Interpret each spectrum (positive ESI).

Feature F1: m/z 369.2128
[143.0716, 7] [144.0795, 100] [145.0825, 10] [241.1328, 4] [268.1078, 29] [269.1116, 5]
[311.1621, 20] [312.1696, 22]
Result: Likely formula C22H28N2O3 ([M+H]+, ion C22H29N2O3+). Class: Indoles and derivatives. (p = 0.85). tR 495 s.
Fragment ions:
- m/z 311.1621 C20H23O3+ loss of C2H6N2
- m/z 241.1328 C15H17N2O+ loss of C7H12O2
- m/z 144.0795 C10H10N+
Structure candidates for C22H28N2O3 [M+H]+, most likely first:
- Hirsutine, CCC1CN2CCc3c([nH]c4ccccc34)C2CC1C(=COC)C(=O)OC 0.20
- none of these 0.80

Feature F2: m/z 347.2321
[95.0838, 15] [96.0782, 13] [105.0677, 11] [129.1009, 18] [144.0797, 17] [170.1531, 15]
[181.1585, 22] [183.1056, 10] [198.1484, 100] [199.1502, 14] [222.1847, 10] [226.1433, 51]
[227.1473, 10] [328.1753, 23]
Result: [M+H]+ of C20H30N2O3; a weak lead is Nevaltophin A, CCC(C)C(=O)C(=O)N(C)C(C(=O)NCCc1ccccc1)C(C)C or something close to it. (p = 0.58). tR 497 s.
Fragment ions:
- m/z 226.1433 C12H20NO3+ loss of C8H11N
- m/z 222.1847 C14H24NO+ loss of C6H7NO2
- m/z 198.1484 C11H20NO2+ loss of C9H11NO
- m/z 181.1585 C12H21O+ loss of C8H10N2O2
- m/z 170.1531 C10H20NO+ loss of C10H11NO2
- m/z 144.0797 C10H10N+
- m/z 105.0677 C8H9+
- m/z 96.0782 C6H10N+
- m/z 95.0838 C7H11+
Structure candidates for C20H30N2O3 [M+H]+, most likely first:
- Nevaltophin A, CCC(C)C(=O)C(=O)N(C)C(C(=O)NCCc1ccccc1)C(C)C 0.42
- none of these 0.58

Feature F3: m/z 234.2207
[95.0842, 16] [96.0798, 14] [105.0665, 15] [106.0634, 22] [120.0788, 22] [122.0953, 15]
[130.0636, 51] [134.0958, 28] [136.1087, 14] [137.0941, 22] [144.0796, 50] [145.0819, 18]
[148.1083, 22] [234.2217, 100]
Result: Best ion formula, uncertain: C16H28N+. tR 501 s.

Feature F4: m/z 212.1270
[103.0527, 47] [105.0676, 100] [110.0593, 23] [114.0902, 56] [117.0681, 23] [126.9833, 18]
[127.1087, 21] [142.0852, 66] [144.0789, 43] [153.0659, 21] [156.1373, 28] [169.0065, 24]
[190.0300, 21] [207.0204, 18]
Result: Best ion formula, uncertain: C11H18NO3+. (p = 0.86). tR 520 s.
Fragment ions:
- m/z 156.1373 C9H18NO+ loss of C2O2
- m/z 144.0789 C10H10N+ loss of CH8O3
- m/z 142.0852 C7H12NO2+ loss of C4H6O
- m/z 117.0681 C9H9+ loss of C2H9NO3
- m/z 114.0902 C6H12NO+ loss of C5H6O2
- m/z 110.0593 C6H8NO+ loss of C5H10O2
- m/z 105.0676 C8H9+ loss of C3H9NO3
- m/z 103.0527 C8H7+ loss of C3H11NO3

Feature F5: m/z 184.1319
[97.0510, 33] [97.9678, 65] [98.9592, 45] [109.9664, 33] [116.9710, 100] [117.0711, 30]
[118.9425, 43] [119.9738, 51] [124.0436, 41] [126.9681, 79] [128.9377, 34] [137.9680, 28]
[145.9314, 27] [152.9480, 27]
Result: Best ion formula, uncertain: C10H18NO2+. Much of the strong signal is not assigned to this ion. tR 522 s.

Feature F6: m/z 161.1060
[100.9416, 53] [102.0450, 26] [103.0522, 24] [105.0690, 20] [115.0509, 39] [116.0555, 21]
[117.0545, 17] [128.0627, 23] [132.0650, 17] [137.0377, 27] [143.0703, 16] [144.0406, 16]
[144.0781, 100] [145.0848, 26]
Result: Likely formula C10H12N2 ([M+H]+, ion C10H13N2+). Much of the strong signal is not assigned to this ion. tR 523 s.

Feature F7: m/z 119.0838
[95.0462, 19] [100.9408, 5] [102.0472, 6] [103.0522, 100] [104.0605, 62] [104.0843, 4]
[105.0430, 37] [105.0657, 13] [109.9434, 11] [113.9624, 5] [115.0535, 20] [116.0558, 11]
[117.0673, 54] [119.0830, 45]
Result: Best ion formula, uncertain: C9H11+. tR 529 s.

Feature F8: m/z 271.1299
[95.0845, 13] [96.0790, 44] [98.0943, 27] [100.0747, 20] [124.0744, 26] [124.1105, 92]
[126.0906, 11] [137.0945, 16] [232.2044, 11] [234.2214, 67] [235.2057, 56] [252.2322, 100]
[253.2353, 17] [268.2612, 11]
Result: Small ions: 98.0943 C6H12N+. tR 551 s.

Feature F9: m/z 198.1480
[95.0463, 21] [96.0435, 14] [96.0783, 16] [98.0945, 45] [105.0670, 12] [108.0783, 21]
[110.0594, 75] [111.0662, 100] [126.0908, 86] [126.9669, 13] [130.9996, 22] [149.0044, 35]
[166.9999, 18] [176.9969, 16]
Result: Best ion formula, uncertain: C11H20NO2+. (p = 0.89). tR 552 s.
Fragment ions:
- m/z 126.0908 C7H12NO+ loss of C4H8O
- m/z 110.0594 C6H8NO+ loss of C5H12O
- m/z 108.0783 C7H10N+ loss of C4H10O2
- m/z 98.0945 C6H12N+ loss of C5H8O2
- m/z 96.0783 C6H10N+ loss of C5H10O2
- m/z 96.0435 C5H6NO+ loss of C6H14O

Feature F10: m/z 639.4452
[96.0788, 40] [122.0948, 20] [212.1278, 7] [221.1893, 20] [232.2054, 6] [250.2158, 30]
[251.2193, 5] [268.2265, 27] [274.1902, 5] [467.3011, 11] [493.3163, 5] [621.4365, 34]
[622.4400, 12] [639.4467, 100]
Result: Precursor loses H2O to 621.4365. Ranked ion formulas (unconfirmed): C37H59N4O5+, score 0.15. tR 570 s.

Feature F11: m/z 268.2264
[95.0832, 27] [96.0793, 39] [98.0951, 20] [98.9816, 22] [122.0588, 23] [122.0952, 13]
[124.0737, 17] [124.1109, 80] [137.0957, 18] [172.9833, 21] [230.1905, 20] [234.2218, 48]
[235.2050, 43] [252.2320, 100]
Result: Composition C16H30NO2+; not identified further. tR 584 s.

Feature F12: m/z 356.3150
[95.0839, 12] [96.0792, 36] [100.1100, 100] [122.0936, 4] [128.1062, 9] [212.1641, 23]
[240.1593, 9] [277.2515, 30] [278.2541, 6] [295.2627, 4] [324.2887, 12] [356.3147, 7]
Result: Likely formula C21H41NO3 ([M+H]+, ion C21H42NO3+). (p = 0.70). tR 588 s.
Fragment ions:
- m/z 356.3147 C21H42NO3+ (precursor)
- m/z 324.2887 C20H38NO2+ loss of CH4O
- m/z 295.2627 C19H35O2+ loss of C2H7NO
- m/z 277.2515 C19H33O+ loss of C2H9NO2
- m/z 212.1641 C12H22NO2+ loss of C9H20O
- m/z 128.1062 C7H14NO+
- m/z 122.0936 C8H12N+
- m/z 100.1100 C6H14N+
- m/z 96.0792 C6H10N+
- m/z 95.0839 C7H11+
Structure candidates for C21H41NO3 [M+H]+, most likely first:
- 2-(tetradecanoylamino)heptanoic acid, CCCCCCCCCCCCCC(=O)NC(CCCCC)C(=O)O 0.21
- none of these 0.79

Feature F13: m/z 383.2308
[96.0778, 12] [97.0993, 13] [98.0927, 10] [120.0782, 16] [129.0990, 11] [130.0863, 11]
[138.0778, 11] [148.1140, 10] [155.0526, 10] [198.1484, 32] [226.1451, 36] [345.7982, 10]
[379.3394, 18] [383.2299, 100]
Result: Small ions: 97.0993 C7H13+. tR 591 s.

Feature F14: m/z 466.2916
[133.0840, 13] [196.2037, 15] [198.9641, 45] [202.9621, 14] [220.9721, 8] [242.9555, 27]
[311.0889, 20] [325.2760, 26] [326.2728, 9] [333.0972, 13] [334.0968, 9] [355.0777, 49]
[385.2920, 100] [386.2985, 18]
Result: Composition C22H45NO7P+; not identified further. A better scan would help confirm this. tR 614 s.

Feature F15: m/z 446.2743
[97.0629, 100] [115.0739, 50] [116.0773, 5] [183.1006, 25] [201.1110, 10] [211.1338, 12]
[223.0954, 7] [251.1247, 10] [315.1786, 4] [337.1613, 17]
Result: Likely formula C22H36O8 ([M+NH4]+, ion C22H40NO8+). This ion alone may not settle the call. (p = 0.86). tR 669 s.
Fragment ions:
- m/z 315.1786 C16H27O6+ loss of C6H13NO2
- m/z 223.0954 C12H15O4+
- m/z 201.1110 C10H17O4+
- m/z 183.1006 C10H15O3+
- m/z 115.0739 C6H11O2+
- m/z 97.0629 C6H9O+

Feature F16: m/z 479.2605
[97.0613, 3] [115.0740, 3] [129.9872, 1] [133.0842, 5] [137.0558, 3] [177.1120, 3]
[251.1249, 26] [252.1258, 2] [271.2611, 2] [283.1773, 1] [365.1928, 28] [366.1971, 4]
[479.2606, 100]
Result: Best ion formula, uncertain: C24H40NaO8+. This ion alone may not settle the call. (p = 0.84). tR 730 s.
Fragment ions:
- m/z 479.2606 C24H40NaO8+ (precursor)
- m/z 271.2611 C17H35O2+
- m/z 177.1120 C8H17O4+
- m/z 137.0558 C6H10NaO2+
- m/z 133.0842 C6H13O3+
- m/z 115.0740 C6H11O2+
- m/z 97.0613 C4H10NaO+

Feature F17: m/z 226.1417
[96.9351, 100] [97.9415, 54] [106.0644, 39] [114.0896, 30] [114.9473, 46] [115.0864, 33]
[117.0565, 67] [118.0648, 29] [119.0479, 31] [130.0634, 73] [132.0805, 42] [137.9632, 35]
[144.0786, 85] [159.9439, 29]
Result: No confident match or formula. tR 849 s.

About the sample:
Organism: Xenorhabdus
MS platform: impact
Preparation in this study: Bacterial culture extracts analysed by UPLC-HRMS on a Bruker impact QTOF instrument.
Title: Xenorhabdus Photorhabdus GoetheUni
